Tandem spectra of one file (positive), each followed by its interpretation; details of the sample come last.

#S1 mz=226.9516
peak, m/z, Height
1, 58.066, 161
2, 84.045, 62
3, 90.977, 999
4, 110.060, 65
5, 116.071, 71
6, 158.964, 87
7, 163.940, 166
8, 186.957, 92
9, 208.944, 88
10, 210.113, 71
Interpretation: Reads as inorganic or metal-containing ion. (p = 0.80). Observed at 58 s.

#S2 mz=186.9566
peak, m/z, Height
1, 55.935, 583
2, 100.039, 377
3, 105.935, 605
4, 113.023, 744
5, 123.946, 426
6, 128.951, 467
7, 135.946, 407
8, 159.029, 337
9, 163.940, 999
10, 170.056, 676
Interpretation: Reads as inorganic or metal-containing ion. (p = 0.80). Observed at 42 s.

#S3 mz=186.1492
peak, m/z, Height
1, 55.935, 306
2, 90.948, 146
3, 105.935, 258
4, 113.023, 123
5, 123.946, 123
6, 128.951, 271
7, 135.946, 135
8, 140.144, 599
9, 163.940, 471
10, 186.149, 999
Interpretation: Ion C10H20NO2+, likely [M+H]+ of C10H19NO2; structure open. Much of the strong signal is not assigned to this ion. Observed at 49 s.

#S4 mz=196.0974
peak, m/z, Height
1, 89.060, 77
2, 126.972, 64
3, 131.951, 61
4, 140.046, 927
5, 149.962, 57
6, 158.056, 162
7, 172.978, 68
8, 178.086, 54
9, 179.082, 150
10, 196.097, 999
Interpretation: Best ion formula, uncertain: C10H14NO3+. Observed at 51 s.

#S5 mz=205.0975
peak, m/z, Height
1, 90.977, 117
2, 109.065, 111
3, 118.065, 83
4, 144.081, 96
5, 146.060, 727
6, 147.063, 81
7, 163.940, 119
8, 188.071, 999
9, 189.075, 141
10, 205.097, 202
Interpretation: Likely Tryptophan, NC(Cc1c[nH]c2ccccc12)C(=O)O (C11H12N2O2, [M+H]+). (p = 0.82). Observed at 59 s.
Fragment ions: m/z 109.065 C7H9O+; m/z 118.065 C8H8N+ (*c1c[nH]c2ccccc12); m/z 144.081 C10H10N+; m/z 146.060 C9H8NO+; m/z 188.071 C11H10NO2+; m/z 205.097 precursor
Ranked candidates for C11H12N2O2 [M+H]+: 82% Tryptophan, NC(Cc1c[nH]c2ccccc12)C(=O)O; 18% something else

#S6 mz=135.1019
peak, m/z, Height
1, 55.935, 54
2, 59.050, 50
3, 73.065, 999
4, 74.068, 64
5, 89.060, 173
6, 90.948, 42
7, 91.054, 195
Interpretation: Likely 2-(2-Ethoxyethoxy)ethanol, CCOCCOCCO (C6H14O3, [M+H]+). Class: Organooxygen compounds. This scan alone may not settle the call. (p = 0.77). Observed at 49 s.
Fragment ions: m/z 59.050 C3H7O+; m/z 73.065 C4H9O+ (*CCOCC); m/z 89.060 C4H9O2+
Ranked candidates for C6H14O3 [M+H]+: 77% 2-(2-Ethoxyethoxy)ethanol, CCOCCOCCO; 23% something else

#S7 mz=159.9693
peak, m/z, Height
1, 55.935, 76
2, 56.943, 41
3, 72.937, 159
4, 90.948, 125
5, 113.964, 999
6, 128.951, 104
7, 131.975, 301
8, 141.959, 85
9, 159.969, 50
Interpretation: Reads as inorganic or metal-containing ion. (p = 0.80). Observed at 49 s.

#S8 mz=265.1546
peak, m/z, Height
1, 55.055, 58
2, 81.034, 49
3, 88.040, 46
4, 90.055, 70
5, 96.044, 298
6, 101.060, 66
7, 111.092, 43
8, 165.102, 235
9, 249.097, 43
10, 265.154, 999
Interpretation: Best ion formula, uncertain: C14H21N2O3+. (p = 0.78). Observed at 44 s.
Fragment ions: m/z 55.055 C4H7+; m/z 81.034 C5H5O+; m/z 88.040 C3H6NO2+; m/z 90.055 C3H8NO2+; m/z 96.044 C5H6NO+; m/z 101.060 C5H9O2+; m/z 111.092 C6H11N2+; m/z 165.102 C9H13N2O+; m/z 265.154 precursor

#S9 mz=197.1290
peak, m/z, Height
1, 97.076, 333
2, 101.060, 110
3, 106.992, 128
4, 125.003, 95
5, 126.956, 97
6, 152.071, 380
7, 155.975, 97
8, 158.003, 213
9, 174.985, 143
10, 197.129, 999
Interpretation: Ion formula C10H17N2O2+; adduct and structure open. This scan alone may not settle the call. (p = 0.95). Observed at 43 s.
Fragment ions: m/z 97.076 C5H9N2+; m/z 101.060 C5H9O2+; m/z 152.071 C8H10NO2+; m/z 197.129 precursor
Ranked candidates for C10H13NO2 [M+NH4]+: 17% phenacetin, CCOc1ccc(NC(C)=O)cc1; 83% something else

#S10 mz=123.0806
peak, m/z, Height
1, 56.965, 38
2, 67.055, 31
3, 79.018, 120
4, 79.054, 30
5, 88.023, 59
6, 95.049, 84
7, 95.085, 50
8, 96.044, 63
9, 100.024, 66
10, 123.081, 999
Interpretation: Ion C8H11O+, likely [M+H]+ of C8H10O; structure open. Observed at 52 s.

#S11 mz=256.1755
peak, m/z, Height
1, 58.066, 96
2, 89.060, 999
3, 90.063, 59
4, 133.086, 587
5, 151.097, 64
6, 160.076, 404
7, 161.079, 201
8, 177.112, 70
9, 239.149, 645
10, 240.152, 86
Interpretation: Likely pentaethylene glycol, OCCOCCOCCOCCOCCO (C10H22O6, [M+NH4]+). Class: Organooxygen compounds. (p = 0.87). Observed at 57 s.
Fragment ions: m/z 89.060 C4H9O2+ (*CCOCCO); m/z 133.086 C6H13O3+ (*CCOCCOCCO); m/z 151.097 C6H15O4+ (*OCCOCCOCCO); m/z 177.112 C8H17O4+ (*CCOCCOCCOCCO); m/z 239.149 C10H23O6+
Ranked candidates for C10H22O6 [M+NH4]+: 87% pentaethylene glycol, OCCOCCOCCOCCOCCO; 13% something else

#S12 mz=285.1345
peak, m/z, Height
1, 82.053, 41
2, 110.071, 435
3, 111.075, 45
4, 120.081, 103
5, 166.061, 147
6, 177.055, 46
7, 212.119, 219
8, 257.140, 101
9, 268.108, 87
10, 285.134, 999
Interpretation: Tentatively CYCLO(-HIS-PHE), O=C1NC(Cc2cnc[nH]2)C(=O)NC1Cc1ccccc1 or a related isomer (C15H16N4O2, [M+H]+). Class: Carboxylic acids and derivatives. (p = 0.69). Observed at 51 s.
Fragment ions: m/z 110.071 C5H8N3+; m/z 120.081 C8H10N+; m/z 166.061 C7H8N3O2+; m/z 212.119 C13H14N3+; m/z 257.140 C14H17N4O+; m/z 268.108 C15H14N3O2+; m/z 285.134 precursor
Ranked candidates: 69% CYCLO(-HIS-PHE), O=C1NC(Cc2cnc[nH]2)C(=O)NC1Cc1ccccc1 as [M+H]+; 9% Phe-his, NC(Cc1ccccc1)C(=O)NC(Cc1cnc[nH]1)C(=O)O as [M+H-H2O]+; 22% something else

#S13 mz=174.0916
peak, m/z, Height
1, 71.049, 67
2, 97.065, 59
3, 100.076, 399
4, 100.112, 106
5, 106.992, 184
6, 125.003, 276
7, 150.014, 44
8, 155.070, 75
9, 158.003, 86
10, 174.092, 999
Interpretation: Low-mass fragments fit 100.112 C6H14N+. Observed at 57 s.

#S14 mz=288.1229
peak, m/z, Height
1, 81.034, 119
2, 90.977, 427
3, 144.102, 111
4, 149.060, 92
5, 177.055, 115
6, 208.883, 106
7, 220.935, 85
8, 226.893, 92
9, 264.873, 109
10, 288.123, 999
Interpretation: Ion C16H18NO4+, likely [M+H]+ of C16H17NO4; structure open. Observed at 45 s.

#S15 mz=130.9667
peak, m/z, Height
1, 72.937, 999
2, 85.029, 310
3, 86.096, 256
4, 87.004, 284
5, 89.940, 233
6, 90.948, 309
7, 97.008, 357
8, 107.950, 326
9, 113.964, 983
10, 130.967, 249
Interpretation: Reads as iron adduct ion (FeC2H5NO2+). (p = 0.97). Observed at 59 s.

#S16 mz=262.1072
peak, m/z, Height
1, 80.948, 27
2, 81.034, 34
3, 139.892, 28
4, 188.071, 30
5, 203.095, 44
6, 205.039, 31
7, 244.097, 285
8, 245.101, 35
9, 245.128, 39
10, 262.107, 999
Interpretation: Tentatively 7-(diethylamino)-2-oxochromene-3-carboxylic acid, CCN(CC)c1ccc2cc(C(=O)O)c(=O)oc2c1 (C14H15NO4, [M+H]+). (p = 0.54). Observed at 53 s.
Fragment ions: m/z 81.034 C5H5O+; m/z 188.071 C11H10NO2+; m/z 203.095 C12H13NO2+•; m/z 244.097 C14H14NO3+; m/z 262.107 precursor
Ranked candidates for C14H15NO4 [M+H]+: 54% 7-(diethylamino)-2-oxochromene-3-carboxylic acid, CCN(CC)c1ccc2cc(C(=O)O)c(=O)oc2c1; 46% something else

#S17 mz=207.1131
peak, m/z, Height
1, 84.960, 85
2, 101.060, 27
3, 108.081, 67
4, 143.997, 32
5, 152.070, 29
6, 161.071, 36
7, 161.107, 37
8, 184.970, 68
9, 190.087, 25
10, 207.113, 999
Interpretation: Ion formula C11H15N2O2+; adduct and structure open. (p = 0.96). Observed at 40 s.
Fragment ions: m/z 101.060 C5H9O2+; m/z 108.081 C7H10N+; m/z 152.070 C8H10NO2+; m/z 161.071 C9H9N2O+; m/z 161.107 C10H13N2+; m/z 190.087 C11H12NO2+; m/z 207.113 precursor

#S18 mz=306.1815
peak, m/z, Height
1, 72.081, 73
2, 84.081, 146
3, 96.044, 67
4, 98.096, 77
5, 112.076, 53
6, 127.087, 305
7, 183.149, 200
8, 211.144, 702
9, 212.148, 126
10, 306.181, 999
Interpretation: Best ion formula, uncertain: C16H24N3O3+. (p = 0.51). Observed at 41 s.
Fragment ions: m/z 72.081 C4H10N+; m/z 84.081 C5H10N+; m/z 96.044 C5H6NO+; m/z 98.096 C6H12N+; m/z 112.076 C6H10NO+; m/z 127.087 C6H11N2O+; m/z 183.149 C10H19N2O+; m/z 211.144 C11H19N2O2+; m/z 306.181 precursor

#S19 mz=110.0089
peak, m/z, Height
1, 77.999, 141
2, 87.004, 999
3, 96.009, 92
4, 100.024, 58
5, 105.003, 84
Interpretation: Reads as magnesium adduct ion (MgC3H4NO2+). (p = 0.94). Observed at 61 s.

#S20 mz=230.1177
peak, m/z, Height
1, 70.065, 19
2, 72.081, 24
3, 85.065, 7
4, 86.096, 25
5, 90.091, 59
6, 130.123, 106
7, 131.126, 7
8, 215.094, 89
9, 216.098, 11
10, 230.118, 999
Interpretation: Ion C14H16NO2+, likely [M+H]+ of C14H15NO2; structure open. Observed at 48 s.

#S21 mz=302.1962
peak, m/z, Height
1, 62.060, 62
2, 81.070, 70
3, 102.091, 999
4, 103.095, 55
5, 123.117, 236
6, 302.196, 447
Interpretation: Tentatively CC1(C)CC(OC(=O)CCC(=O)O)CC(C)(C)N1CCO (C15H27NO5, [M+H]+). (p = 0.66). Observed at 44 s.
Fragment ions: m/z 62.060 C2H8NO+; m/z 81.070 C6H9+; m/z 102.091 C5H12NO+; m/z 123.117 C9H15+; m/z 302.196 precursor
Ranked candidates for C15H27NO5 [M+H]+: 66% CC1(C)CC(OC(=O)CCC(=O)O)CC(C)(C)N1CCO; 5% CC1(C)CC(O)CC(C)(C)N1CCOC(=O)CCC(=O)O; 4% CCON1C(C)(C)CC(OC(=O)CCC(=O)O)CC1(C)C; 3% CC(O)N1C(C)(C)CC(OC(=O)CCC(=O)O)CC1(C)C; 22% something else

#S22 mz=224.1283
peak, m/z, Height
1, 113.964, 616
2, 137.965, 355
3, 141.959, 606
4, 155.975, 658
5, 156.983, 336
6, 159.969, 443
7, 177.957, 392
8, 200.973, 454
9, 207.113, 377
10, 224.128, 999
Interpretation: Ion formula C12H18NO3+; adduct and structure open. This scan alone may not settle the call. Much of the strong signal is not assigned to this ion. Observed at 56 s.

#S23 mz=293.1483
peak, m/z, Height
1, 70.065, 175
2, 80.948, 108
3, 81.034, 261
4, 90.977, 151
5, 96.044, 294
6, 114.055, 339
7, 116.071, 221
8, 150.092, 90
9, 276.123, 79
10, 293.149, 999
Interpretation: Ranked ion formulas (unconfirmed): C15H21N2O4+ (62% of fragment height). Under C15H21N2O4+: peaks explained: 276.123 C15H18NO4+, 150.092 C9H12NO+, 116.071 C5H10NO2+, 114.055 C5H8NO2+, 96.044 C5H6NO+, 81.034 C5H5O+, 70.065 C4H8N+. Neutral losses: NH3 to 276.123. Observed at 45 s.

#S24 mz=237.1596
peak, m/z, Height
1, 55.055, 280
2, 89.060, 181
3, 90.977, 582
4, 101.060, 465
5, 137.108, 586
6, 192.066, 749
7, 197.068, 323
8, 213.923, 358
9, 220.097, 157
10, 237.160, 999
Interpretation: Ion formula C13H21N2O2+; adduct and structure open. This scan alone may not settle the call. Observed at 51 s.

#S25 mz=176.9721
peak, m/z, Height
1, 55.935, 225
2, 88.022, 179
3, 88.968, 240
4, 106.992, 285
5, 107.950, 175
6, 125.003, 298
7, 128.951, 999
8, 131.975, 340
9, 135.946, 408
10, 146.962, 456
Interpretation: Reads as inorganic or metal-containing ion. (p = 0.80). Observed at 53 s.

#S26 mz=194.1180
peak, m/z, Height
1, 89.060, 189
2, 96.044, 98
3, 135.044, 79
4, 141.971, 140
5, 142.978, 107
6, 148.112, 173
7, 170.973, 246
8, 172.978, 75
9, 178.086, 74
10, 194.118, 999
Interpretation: Ion formula C11H16NO2+; adduct and structure open. This scan alone may not settle the call. Observed at 40 s.

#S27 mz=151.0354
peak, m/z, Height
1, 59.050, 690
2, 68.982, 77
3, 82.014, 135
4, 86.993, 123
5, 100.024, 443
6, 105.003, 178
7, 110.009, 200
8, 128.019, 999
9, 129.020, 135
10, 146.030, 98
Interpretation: Reads as magnesium adduct ion (MgC5H7N2O2+). This scan alone may not settle the call. (p = 0.77). Observed at 41 s.

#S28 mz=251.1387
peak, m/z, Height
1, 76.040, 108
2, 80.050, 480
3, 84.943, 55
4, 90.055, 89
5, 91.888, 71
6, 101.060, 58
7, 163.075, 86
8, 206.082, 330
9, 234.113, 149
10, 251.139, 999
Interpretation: Best ion formula, uncertain: C13H19N2O3+. (p = 0.89). Observed at 46 s.
Fragment ions: m/z 76.040 C2H6NO2+; m/z 80.050 C5H6N+; m/z 90.055 C3H8NO2+; m/z 101.060 C5H9O2+; m/z 163.075 C10H11O2+; m/z 206.082 C11H12NO3+; m/z 234.113 C13H16NO3+; m/z 251.139 precursor

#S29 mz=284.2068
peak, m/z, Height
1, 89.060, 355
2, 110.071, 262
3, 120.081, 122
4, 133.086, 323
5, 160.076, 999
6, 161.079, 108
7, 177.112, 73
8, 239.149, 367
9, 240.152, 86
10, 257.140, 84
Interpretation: Ion formula C12H30NO6+; adduct and structure open. This scan alone may not settle the call. Observed at 57 s.

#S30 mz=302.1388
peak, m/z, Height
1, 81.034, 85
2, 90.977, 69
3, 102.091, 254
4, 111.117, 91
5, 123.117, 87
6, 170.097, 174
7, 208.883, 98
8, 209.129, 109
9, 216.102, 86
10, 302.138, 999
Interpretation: Ion C17H20NO4+, likely [M+H]+ of C17H19NO4; structure open. (p = 0.72). Observed at 55 s.
Fragment ions: m/z 81.034 C5H5O+; m/z 102.091 C5H12NO+; m/z 111.117 C8H15+; m/z 123.117 C9H15+; m/z 170.097 C12H12N+; m/z 216.102 C13H14NO2+; m/z 302.138 precursor

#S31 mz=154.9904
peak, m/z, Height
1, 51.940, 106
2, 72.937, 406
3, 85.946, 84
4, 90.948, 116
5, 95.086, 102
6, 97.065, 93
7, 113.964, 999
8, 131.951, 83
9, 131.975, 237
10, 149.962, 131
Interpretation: Reads as inorganic or metal-containing ion. (p = 0.80). Observed at 55 s.

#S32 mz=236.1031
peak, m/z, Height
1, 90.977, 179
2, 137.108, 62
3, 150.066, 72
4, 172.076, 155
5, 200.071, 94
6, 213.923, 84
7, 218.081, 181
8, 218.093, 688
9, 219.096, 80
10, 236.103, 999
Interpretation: Best ion formula, uncertain: C11H14N3O3+. Observed at 57 s.

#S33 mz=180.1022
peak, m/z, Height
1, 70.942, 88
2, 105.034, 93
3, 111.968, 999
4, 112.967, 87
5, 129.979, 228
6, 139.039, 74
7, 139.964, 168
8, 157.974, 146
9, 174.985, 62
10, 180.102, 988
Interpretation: Best ion formula, uncertain: C10H14NO2+. Much of the strong signal is not assigned to this ion. Observed at 42 s.

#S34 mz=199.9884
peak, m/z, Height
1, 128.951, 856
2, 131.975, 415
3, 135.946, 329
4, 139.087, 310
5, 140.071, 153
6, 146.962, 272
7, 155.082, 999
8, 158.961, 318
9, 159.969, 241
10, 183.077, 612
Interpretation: Reads as inorganic or metal-containing ion. (p = 0.80). Observed at 48 s.

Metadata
Sample origin: Homo sapiens
MS platform: Q Exactive
Clinical group: schizophrenia
Material: stool
Method: positive mode, Q Exactive
Title: Schizophrenia and aging study
